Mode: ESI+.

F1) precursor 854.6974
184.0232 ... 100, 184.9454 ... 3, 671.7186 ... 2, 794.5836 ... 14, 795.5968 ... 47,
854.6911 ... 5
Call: Ion formula probably C50H97NO7P+. This scan alone may not settle the call. Elutes at 24.2 min.

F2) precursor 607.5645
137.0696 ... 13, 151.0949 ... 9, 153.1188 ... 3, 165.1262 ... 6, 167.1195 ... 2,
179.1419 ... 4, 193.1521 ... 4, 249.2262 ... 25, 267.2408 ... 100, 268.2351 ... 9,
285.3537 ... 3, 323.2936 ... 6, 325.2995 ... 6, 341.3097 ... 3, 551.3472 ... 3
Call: Ion formula C39H75O4+; adduct and structure open. This scan alone may not settle the call. Elutes at 25.0 min.

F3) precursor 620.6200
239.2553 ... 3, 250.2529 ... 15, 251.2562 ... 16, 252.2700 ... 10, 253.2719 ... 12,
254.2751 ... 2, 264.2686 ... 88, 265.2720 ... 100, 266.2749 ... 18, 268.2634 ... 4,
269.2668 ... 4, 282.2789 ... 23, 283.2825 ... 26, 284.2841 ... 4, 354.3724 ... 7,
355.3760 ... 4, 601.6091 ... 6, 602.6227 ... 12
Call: Ion formula probably C41H80NO2+. What was isolated is the M+2 isotope of that ion. Elutes at 25.0 min.

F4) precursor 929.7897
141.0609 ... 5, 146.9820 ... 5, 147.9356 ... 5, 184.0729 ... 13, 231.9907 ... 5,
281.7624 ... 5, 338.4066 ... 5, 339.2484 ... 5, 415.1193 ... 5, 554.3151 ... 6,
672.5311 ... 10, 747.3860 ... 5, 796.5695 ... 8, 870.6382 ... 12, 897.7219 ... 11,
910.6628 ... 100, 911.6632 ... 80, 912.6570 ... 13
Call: Ion formula probably C57H105N2O7+. Another ion of the same compound would help confirm this. Elutes at 25.4 min.

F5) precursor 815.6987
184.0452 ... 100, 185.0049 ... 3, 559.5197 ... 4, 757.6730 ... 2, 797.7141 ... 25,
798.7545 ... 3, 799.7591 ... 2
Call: Ion formula probably C47H96N2O6P+. This scan alone may not settle the call. Elutes at 25.4 min.

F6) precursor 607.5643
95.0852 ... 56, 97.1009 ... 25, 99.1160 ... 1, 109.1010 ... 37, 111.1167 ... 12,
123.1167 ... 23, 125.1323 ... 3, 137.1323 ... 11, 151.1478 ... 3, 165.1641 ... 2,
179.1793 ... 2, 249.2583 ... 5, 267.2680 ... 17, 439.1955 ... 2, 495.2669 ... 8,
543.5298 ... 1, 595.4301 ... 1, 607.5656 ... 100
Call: Ion formula C39H75O4+; adduct and structure open. Class: Glycerolipids. Confidence 1.00. Elutes at 25.2 min.
Peaks:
- m/z 95.0852 C7H11+
- m/z 97.1009 C7H13+
- m/z 109.1010 C8H13+
- m/z 111.1167 C8H15+
- m/z 123.1167 C9H15+
- m/z 125.1323 C9H17+
- m/z 137.1323 C10H17+
- m/z 151.1478 C11H19+
- m/z 249.2583 C18H33+
- m/z 267.2680 C18H35O+
- m/z 607.5656 precursor

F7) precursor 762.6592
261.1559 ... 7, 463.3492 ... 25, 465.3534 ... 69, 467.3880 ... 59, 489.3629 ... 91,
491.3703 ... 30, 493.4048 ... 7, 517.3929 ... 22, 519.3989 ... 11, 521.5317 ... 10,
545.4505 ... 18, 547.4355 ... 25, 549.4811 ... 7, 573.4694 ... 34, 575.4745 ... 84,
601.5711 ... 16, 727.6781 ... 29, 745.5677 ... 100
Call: Ion formula probably C47H88NO6+. Much of the strong signal is not assigned to this ion. Elutes at 25.6 min.

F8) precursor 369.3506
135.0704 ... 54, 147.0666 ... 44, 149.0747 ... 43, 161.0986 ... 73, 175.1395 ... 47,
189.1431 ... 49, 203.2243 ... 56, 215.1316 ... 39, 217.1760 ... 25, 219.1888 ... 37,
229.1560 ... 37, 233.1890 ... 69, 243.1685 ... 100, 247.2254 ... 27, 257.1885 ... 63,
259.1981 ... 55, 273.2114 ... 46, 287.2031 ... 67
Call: Ion formula C27H45+; adduct and structure open. This scan alone may not settle the call. Much of the strong signal is not assigned to this ion. Elutes at 25.3 min.

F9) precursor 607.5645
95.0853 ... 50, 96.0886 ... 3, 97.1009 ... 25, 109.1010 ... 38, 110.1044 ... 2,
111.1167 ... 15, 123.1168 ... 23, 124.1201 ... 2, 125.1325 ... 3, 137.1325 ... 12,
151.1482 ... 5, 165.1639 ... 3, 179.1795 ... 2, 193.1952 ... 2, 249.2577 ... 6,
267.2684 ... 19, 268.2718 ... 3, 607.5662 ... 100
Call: Ion formula C39H75O4+; adduct and structure open. Class: Glycerolipids. Confidence 1.00. Elutes at 25.0 min.
Peaks:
- m/z 95.0853 C7H11+
- m/z 97.1009 C7H13+
- m/z 109.1010 C8H13+
- m/z 111.1167 C8H15+
- m/z 123.1168 C9H15+
- m/z 125.1325 C9H17+
- m/z 137.1325 C10H17+
- m/z 151.1482 C11H19+
- m/z 165.1639 C12H21+
- m/z 249.2577 C18H33+
- m/z 267.2684 C18H35O+
- m/z 607.5662 precursor

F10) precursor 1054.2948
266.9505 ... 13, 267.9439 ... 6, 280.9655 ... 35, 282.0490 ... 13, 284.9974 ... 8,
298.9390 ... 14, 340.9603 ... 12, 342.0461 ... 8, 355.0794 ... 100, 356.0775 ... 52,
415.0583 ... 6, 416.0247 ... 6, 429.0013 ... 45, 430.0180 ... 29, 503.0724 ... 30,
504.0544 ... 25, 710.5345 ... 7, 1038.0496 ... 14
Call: Likely siloxane background ion. This scan alone may not settle the call. Confidence 0.93. Elutes at 25.1 min.

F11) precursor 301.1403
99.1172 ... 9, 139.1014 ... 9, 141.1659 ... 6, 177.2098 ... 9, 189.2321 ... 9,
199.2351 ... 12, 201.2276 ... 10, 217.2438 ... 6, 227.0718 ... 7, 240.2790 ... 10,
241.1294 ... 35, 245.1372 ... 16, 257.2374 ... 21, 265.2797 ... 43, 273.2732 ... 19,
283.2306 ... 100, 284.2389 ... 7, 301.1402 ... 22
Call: Ion formula probably C16H22NaO4+. Much of the strong signal is not assigned to this ion. Elutes at 25.1 min.

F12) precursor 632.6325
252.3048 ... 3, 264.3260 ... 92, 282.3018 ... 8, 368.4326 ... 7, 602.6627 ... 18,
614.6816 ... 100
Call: Ion formula probably C42H82NO2+. This scan alone may not settle the call. Much of the strong signal is not assigned to this ion. Elutes at 25.3 min.

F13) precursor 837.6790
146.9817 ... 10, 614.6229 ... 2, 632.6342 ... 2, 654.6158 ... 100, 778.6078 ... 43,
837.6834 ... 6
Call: Probably SM 42:1;O2, C47H95N2O6P, as [M+Na]+. Confidence 0.83. Elutes at 24.4 min.
Peaks:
- m/z 146.9817 C2H5NaO4P+
- m/z 778.6078 C44H86NNaO6P+ loss of C3H9N
- m/z 837.6834 precursor

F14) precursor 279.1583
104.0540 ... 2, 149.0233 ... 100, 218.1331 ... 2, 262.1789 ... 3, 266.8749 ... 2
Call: Ion C16H23O4+, likely [M+H]+ of C16H22O4; structure open. Class: Benzene and substituted derivatives. Confidence 0.81. Elutes at 25.1 min.
Possible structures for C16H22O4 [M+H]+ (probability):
- Diisobutyl phthalate, CC(C)COC(=O)c1ccccc1C(=O)OCC(C)C 0.29
- Dibutyl phthalate, CCCCOC(=O)c1ccccc1C(=O)OCCCC 0.08
- Octyl hydrogen phthalate, CCCCCCCCOC(=O)c1ccccc1C(=O)O 0.07
- MEHP, CCCCC(CC)COC(=O)c1ccccc1C(=O)O 0.06
- not listed 0.50
Peaks:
- m/z 149.0233 C8H5O3+

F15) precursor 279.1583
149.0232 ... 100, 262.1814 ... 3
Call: Ion C16H23O4+, likely [M+H]+ of C16H22O4; structure open. Class: Benzene and substituted derivatives. Confidence 0.98. Elutes at 24.5 min.
Possible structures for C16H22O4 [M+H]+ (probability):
- Dibutyl phthalate, CCCCOC(=O)c1ccccc1C(=O)OCCCC 0.30
- Diisobutyl phthalate, CC(C)COC(=O)c1ccccc1C(=O)OCC(C)C 0.11
- MEHP, CCCCC(CC)COC(=O)c1ccccc1C(=O)O 0.07
- Octyl hydrogen phthalate, CCCCCCCCOC(=O)c1ccccc1C(=O)O 0.05
- not listed 0.47
Peaks:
- m/z 149.0232 C8H5O3+

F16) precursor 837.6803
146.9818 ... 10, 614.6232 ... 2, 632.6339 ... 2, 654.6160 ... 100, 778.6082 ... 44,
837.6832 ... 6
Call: Probably SM 42:1;O2, C47H95N2O6P, as [M+Na]+. Confidence 0.83. Elutes at 24.6 min.
Peaks:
- m/z 146.9818 C2H5NaO4P+
- m/z 778.6082 C44H86NNaO6P+ loss of C3H9N
- m/z 837.6832 precursor

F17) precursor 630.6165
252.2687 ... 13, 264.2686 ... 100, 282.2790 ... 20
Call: Tentatively the lipid Cer 42:2;O2 (C42H81NO3, [M+H-H2O]+). Confidence 0.67. Elutes at 24.4 min.
Peaks:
- m/z 252.2687 C17H34N+
- m/z 264.2686 C18H34N+
- m/z 282.2790 C18H36NO+

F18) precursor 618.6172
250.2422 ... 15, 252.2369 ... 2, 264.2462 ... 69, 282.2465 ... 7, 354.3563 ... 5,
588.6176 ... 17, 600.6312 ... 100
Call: Ion formula C41H80NO2+; adduct and structure open. This scan alone may not settle the call. Much of the strong signal is not assigned to this ion. Elutes at 25.1 min.

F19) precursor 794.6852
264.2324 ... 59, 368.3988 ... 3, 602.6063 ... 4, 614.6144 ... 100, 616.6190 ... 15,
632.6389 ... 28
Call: Ion formula C48H92NO7+; adduct and structure open. Elutes at 24.4 min.

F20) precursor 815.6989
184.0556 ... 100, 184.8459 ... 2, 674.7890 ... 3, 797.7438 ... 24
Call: Ion formula probably C47H96N2O6P+. Much of the strong signal is not assigned to this ion. Elutes at 24.9 min.

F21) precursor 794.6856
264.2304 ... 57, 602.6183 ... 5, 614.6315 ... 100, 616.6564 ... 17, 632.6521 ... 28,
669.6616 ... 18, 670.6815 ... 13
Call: Ion formula C48H92NO7+; adduct and structure open. This scan alone may not settle the call. Elutes at 24.6 min.

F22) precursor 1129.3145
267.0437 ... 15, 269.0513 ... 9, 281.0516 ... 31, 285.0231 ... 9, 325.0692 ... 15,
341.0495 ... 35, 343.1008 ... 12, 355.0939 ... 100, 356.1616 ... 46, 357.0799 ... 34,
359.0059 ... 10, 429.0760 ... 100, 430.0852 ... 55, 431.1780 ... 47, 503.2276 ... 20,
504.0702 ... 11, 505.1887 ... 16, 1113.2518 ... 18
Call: Likely siloxane background ion. This scan alone may not settle the call. Confidence 0.93. Elutes at 25.5 min.

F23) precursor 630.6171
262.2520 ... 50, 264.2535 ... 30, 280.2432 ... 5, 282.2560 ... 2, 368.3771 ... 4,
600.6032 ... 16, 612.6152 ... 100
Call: Ion formula probably C42H80NO2+. This scan alone may not settle the call. Elutes at 24.6 min.

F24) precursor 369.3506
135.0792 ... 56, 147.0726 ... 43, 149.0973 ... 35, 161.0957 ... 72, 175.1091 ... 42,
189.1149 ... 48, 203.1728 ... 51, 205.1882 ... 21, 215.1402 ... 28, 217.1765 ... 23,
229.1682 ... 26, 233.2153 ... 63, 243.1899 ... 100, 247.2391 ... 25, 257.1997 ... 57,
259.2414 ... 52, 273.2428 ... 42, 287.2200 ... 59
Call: Ion formula probably C27H45+. This scan alone may not settle the call. Much of the strong signal is not assigned to this ion. Elutes at 25.5 min.

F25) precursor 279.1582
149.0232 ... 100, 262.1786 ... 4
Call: Ion C16H23O4+, likely [M+H]+ of C16H22O4; structure open. This scan alone may not settle the call. Confidence 0.72. Elutes at 25.6 min.
Possible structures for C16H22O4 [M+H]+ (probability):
- Dibutyl phthalate, CCCCOC(=O)c1ccccc1C(=O)OCCCC 0.25
- Diisobutyl phthalate, CC(C)COC(=O)c1ccccc1C(=O)OCC(C)C 0.04
- Octyl hydrogen phthalate, CCCCCCCCOC(=O)c1ccccc1C(=O)O 0.04
- not listed 0.67
Peaks:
- m/z 149.0232 C8H5O3+

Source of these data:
MS platform: LTQ Velos ETD
Run type: pooled QC
Method: LC-MS/MS lipidomics, positive mode
Project: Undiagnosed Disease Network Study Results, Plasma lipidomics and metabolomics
